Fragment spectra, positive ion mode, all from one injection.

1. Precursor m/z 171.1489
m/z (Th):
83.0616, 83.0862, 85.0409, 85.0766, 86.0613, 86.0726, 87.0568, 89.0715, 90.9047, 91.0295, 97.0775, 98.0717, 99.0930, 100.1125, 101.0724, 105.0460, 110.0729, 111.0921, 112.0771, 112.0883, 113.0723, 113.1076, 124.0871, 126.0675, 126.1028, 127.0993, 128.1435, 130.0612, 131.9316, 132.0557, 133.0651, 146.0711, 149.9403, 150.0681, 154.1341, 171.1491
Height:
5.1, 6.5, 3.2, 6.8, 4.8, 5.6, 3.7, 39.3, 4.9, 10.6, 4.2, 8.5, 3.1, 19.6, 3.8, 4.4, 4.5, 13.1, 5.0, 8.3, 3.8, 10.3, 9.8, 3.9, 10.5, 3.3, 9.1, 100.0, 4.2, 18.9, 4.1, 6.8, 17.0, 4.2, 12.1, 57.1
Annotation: Tentative composition C9H19N2O+. Retention time: 6.2 min.

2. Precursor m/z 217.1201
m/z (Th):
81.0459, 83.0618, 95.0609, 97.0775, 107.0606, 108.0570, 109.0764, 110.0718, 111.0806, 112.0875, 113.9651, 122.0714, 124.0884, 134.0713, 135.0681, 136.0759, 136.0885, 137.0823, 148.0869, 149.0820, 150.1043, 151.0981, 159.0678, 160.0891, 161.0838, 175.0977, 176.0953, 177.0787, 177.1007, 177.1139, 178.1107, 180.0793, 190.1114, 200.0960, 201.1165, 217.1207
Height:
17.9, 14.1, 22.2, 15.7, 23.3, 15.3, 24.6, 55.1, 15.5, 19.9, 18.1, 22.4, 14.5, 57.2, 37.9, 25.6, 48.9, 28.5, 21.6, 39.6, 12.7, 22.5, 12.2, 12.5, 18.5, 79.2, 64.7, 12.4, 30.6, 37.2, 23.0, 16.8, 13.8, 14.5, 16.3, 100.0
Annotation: Tentative composition C10H13N6+. A better scan would help confirm this. Estimated probability 0.80. Retention time: 6.0 min.
Assigned peaks: 217.1207 C10H13N6+ (precursor) | 175.0977 C9H11N4+ loss of CH2N2 | 159.0678 C8H7N4+ loss of C2H6N2 | 151.0981 C7H11N4+ loss of C3H2N2 | 149.0820 C7H9N4+ loss of C3H4N2 | 148.0869 C8H10N3+ loss of C2H3N3 | 137.0823 C6H9N4+ loss of C4H4N2 | 134.0713 C7H8N3+ loss of C3H5N3 | 122.0714 C6H8N3+ loss of C4H5N3 | 112.0875 C5H10N3+ loss of C5H3N3 | 110.0718 C5H8N3+ loss of C5H5N3 | 109.0764 C6H9N2+ loss of C4H4N4 | 107.0606 C6H7N2+ loss of C4H6N4 | 95.0609 C5H7N2+ loss of C5H6N4 | 81.0459 C4H5N2+ loss of C6H8N4

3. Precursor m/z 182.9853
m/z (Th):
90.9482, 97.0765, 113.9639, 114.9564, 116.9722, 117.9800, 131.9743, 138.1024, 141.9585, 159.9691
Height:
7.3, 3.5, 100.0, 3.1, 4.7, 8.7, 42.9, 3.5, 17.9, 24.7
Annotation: Reads as inorganic or metal-containing ion. Estimated probability 0.80. Retention time: 6.1 min.

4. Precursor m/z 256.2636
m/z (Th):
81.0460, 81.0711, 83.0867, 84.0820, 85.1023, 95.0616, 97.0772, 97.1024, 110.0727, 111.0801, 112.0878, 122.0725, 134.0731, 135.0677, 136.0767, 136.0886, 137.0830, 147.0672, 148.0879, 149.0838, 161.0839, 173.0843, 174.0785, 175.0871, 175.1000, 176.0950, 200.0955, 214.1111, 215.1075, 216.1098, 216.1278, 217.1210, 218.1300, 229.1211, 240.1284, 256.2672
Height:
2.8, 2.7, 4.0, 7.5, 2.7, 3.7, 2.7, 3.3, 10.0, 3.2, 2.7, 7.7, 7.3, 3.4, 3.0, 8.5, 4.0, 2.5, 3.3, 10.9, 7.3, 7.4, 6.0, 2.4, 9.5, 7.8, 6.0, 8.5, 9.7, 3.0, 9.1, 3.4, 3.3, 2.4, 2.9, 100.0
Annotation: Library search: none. No formula scored well. Retention time: 6.0 min.

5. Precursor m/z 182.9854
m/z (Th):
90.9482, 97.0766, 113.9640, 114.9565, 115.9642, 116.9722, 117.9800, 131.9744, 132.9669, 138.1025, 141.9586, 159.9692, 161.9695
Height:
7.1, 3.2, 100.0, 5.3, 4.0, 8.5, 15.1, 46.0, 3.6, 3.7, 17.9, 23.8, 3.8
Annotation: Reads as inorganic or metal-containing ion. Estimated probability 0.80. Retention time: 6.2 min.

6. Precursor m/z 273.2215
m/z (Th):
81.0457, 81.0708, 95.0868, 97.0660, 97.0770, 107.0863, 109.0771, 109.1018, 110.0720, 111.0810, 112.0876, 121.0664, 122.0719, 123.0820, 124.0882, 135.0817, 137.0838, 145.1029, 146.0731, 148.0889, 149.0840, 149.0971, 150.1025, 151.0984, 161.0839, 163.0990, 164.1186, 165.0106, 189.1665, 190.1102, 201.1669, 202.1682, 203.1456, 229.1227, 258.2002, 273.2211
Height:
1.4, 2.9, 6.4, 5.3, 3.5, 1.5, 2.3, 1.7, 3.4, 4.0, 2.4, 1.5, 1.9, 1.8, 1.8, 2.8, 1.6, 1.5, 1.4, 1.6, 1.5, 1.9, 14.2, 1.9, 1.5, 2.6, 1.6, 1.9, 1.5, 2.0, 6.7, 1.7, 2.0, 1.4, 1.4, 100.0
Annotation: The ion is C19H29O+. A better scan would help confirm this. Retention time: 6.0 min.

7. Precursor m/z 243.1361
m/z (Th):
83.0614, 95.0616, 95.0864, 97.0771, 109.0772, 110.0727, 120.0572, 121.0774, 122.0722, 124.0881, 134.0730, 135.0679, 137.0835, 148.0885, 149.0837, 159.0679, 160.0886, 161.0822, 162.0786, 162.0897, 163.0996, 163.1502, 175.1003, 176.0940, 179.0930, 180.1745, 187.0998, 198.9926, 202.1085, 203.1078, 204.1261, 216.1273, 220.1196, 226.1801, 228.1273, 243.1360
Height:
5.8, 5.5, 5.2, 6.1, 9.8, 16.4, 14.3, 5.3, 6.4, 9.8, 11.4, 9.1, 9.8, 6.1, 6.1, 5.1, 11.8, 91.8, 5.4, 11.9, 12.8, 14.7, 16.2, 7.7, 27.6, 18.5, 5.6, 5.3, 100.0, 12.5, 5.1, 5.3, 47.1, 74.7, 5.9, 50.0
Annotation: The ion is C12H15N6+. Another ion of the same compound would help confirm this. Retention time: 6.2 min.

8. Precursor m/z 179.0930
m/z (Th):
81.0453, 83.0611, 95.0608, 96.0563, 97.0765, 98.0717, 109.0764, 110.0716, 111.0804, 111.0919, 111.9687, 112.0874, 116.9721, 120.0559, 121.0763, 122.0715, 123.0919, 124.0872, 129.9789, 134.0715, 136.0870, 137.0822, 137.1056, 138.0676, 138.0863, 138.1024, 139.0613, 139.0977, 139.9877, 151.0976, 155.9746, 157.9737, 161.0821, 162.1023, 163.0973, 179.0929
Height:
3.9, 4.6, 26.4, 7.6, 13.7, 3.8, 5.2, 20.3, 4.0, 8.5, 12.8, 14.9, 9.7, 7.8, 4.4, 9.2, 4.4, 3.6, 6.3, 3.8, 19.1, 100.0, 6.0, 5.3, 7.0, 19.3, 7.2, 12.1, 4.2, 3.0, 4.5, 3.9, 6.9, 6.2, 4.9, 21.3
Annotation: Ion C8H11N4O+, likely [M+H]+ of C8H10N4O; structure open. Estimated probability 0.83. Retention time: 6.0 min.
Assigned peaks: 179.0929 C8H11N4O+ (precursor) | 161.0821 C8H9N4+ loss of H2O | 139.0613 C5H7N4O+ loss of C3H4 | 138.0676 C6H8N3O+ loss of C2H3N | 137.0822 C6H9N4+ loss of C2H2O | 136.0870 C7H10N3+ loss of HNCO | 123.0919 C7H11N2+ loss of CN2O | 122.0715 C6H8N3+ loss of C2H3NO | 121.0763 C7H9N2+ loss of CH2N2O | 120.0559 C6H6N3+ loss of C2H5NO | 112.0874 C5H10N3+ loss of C3HNO | 111.0919 C6H11N2+ loss of C2N2O | 110.0716 C5H8N3+ loss of C3H3NO | 109.0764 C6H9N2+ loss of C2H2N2O | 97.0765 C5H9N2+ loss of C3H2N2O | 96.0563 C4H6N3+ loss of C4H5NO | 95.0608 C5H7N2+ loss of C3H4N2O | 83.0611 C4H7N2+ loss of C4H4N2O

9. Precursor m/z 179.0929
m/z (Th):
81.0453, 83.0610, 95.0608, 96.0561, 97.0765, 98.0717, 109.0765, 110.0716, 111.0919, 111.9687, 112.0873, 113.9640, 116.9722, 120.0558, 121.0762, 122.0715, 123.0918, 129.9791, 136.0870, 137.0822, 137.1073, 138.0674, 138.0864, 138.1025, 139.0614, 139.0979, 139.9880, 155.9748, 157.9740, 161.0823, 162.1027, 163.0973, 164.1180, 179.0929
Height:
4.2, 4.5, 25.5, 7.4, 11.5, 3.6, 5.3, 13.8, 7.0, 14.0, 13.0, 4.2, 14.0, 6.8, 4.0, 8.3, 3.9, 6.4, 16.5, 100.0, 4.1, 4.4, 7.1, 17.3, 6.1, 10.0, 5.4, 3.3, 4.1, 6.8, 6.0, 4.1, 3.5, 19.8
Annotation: Ion C8H11N4O+, likely [M+H]+ of C8H10N4O; structure open. Estimated probability 0.83. Retention time: 6.1 min.
Assigned peaks: 179.0929 C8H11N4O+ (precursor) | 161.0823 C8H9N4+ loss of H2O | 139.0614 C5H7N4O+ loss of C3H4 | 138.0674 C6H8N3O+ loss of C2H3N | 137.0822 C6H9N4+ loss of C2H2O | 136.0870 C7H10N3+ loss of HNCO | 122.0715 C6H8N3+ loss of C2H3NO | 120.0558 C6H6N3+ loss of C2H5NO | 112.0873 C5H10N3+ loss of C3HNO | 111.0919 C6H11N2+ loss of C2N2O | 110.0716 C5H8N3+ loss of C3H3NO | 109.0765 C6H9N2+ loss of C2H2N2O | 97.0765 C5H9N2+ loss of C3H2N2O | 96.0561 C4H6N3+ loss of C4H5NO | 95.0608 C5H7N2+ loss of C3H4N2O | 83.0610 C4H7N2+ loss of C4H4N2O | 81.0453 C4H5N2+ loss of C4H6N2O

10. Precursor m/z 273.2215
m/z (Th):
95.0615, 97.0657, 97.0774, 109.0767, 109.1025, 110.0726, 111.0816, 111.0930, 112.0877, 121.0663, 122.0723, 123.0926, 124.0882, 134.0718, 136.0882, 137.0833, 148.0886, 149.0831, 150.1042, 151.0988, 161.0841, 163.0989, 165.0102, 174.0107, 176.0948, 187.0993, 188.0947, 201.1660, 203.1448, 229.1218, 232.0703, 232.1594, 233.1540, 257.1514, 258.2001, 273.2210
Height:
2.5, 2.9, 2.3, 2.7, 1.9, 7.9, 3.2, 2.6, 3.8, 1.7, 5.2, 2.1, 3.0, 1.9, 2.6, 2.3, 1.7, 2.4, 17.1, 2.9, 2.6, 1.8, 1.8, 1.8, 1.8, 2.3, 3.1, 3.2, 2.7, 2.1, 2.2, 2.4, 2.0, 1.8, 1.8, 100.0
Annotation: The ion is C19H29O+. A better scan would help confirm this. Retention time: 6.1 min.

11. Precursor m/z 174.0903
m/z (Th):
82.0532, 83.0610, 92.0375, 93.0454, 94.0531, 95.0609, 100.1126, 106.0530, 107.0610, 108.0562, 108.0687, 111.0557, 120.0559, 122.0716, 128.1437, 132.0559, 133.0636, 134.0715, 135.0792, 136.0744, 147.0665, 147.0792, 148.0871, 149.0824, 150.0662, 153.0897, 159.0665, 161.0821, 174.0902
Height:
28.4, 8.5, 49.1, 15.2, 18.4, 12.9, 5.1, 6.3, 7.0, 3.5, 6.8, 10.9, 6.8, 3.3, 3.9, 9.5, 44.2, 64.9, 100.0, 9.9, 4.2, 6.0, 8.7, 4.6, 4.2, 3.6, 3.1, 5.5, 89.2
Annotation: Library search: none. No formula scored well. By mass alone: 134.0715 C7H8N3+, 132.0559 C7H6N3+, 120.0559 C6H6N3+, 107.0610 C6H7N2+. Retention time: 6.2 min.

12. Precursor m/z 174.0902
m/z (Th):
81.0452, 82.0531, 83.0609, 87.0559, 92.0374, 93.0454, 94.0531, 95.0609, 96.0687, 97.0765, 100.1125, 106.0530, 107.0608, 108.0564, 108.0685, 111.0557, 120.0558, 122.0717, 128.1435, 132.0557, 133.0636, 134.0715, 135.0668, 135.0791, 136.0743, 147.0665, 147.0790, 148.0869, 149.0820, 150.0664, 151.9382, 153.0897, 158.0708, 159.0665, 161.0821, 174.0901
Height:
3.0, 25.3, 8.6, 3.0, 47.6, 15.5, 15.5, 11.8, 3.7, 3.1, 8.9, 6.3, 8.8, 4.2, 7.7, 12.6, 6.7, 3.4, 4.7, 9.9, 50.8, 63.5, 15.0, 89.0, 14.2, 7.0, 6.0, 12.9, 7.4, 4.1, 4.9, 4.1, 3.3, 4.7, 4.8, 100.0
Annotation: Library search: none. No formula scored well. By mass alone: 135.0668 C6H7N4+, 134.0715 C7H8N3+, 132.0557 C7H6N3+, 120.0558 C6H6N3+, 107.0608 C6H7N2+. Retention time: 6.1 min.

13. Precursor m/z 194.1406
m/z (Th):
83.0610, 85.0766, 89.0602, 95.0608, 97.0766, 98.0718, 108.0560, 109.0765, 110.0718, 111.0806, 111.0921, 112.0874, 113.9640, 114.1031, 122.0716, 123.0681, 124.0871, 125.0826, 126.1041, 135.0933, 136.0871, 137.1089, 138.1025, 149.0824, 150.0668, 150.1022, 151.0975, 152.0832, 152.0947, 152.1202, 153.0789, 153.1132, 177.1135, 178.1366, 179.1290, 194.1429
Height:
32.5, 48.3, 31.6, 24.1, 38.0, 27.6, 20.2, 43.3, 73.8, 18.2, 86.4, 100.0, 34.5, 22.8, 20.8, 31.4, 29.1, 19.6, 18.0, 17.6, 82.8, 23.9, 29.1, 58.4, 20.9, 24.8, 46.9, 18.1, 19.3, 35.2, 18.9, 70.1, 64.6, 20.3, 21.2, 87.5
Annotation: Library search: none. No formula scored well. Neutral losses: C3H6 to 152.0947, C2H7N to 149.0824. By mass alone: 149.0824 C7H9N4+, 138.1025 C7H12N3+, 136.0871 C7H10N3+, 125.0826 C5H9N4+, 124.0871 C6H10N3+, 122.0716 C6H8N3+, 114.1031 C5H12N3+, 112.0874 C5H10N3+, 111.0921 C6H11N2+, 110.0718 C5H8N3+, 109.0765 C6H9N2+, 108.0560 C5H6N3+, 98.0718 C4H8N3+, 97.0766 C5H9N2+, 95.0608 C5H7N2+, 89.0602 C4H9O2+, 85.0766 C4H9N2+, 83.0610 C4H7N2+. Often a marker: 110.0718 (histidine immonium), 89.0602 (polyethylene glycol unit); isomers are possible. Retention time: 6.2 min.

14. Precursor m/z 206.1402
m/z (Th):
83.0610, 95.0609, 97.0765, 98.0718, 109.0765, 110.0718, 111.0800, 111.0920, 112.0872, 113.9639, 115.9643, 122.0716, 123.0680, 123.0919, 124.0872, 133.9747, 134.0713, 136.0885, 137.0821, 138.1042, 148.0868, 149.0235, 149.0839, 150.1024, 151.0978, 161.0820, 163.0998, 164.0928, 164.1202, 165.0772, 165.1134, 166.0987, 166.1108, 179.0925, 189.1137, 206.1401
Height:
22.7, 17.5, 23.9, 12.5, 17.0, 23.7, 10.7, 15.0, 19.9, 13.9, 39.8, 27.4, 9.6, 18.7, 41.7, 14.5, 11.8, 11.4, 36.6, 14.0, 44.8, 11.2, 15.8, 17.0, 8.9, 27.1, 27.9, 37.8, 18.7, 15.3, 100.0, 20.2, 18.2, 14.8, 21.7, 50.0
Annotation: Tentative composition C10H16N5+. Estimated probability 0.68. Retention time: 6.0 min.
Assigned peaks: 206.1401 C10H16N5+ (precursor) | 189.1137 C10H13N4+ loss of NH3 | 165.1134 C8H13N4+ loss of C2H3N | 164.0928 C7H10N5+ loss of C3H6 | 161.0820 C8H9N4+ loss of C2H7N | 151.0978 C7H11N4+ loss of C3H5N | 150.1024 C8H12N3+ loss of C2H4N2 | 148.0868 C8H10N3+ loss of C2H6N2 | 137.0821 C6H9N4+ loss of C4H7N | 134.0713 C7H8N3+ loss of C3H8N2 | 124.0872 C6H10N3+ loss of C4H6N2 | 123.0919 C7H11N2+ loss of C3H5N3 | 122.0716 C6H8N3+ loss of C4H8N2 | 112.0872 C5H10N3+ loss of C5H6N2 | 111.0920 C6H11N2+ loss of C4H5N3 | 110.0718 C5H8N3+ loss of C5H8N2 | 109.0765 C6H9N2+ loss of C4H7N3 | 98.0718 C4H8N3+ loss of C6H8N2 | 97.0765 C5H9N2+ loss of C5H7N3 | 95.0609 C5H7N2+ loss of C5H9N3 | 83.0610 C4H7N2+ loss of C6H9N3

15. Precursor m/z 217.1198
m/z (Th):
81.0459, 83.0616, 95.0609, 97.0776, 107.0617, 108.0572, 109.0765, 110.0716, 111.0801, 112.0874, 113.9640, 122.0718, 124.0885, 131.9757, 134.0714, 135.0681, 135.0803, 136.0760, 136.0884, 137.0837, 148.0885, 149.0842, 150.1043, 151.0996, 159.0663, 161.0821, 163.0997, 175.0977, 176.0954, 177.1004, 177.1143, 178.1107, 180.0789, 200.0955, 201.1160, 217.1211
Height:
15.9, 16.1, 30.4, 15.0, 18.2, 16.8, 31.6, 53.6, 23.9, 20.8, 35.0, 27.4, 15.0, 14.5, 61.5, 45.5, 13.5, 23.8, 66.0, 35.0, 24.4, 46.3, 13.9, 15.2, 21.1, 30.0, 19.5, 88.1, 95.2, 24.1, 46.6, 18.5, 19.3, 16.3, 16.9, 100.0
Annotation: Tentative composition C10H13N6+. A better scan would help confirm this. Retention time: 6.1 min.

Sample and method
Listed for the study as a whole: Homo sapiens, environmental samples
Acquired on: Orbitrap (Q-Exactive)
Study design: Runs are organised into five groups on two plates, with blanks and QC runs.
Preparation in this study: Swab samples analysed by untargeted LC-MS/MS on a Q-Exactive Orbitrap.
Sample metadata: material: swab
MassIVE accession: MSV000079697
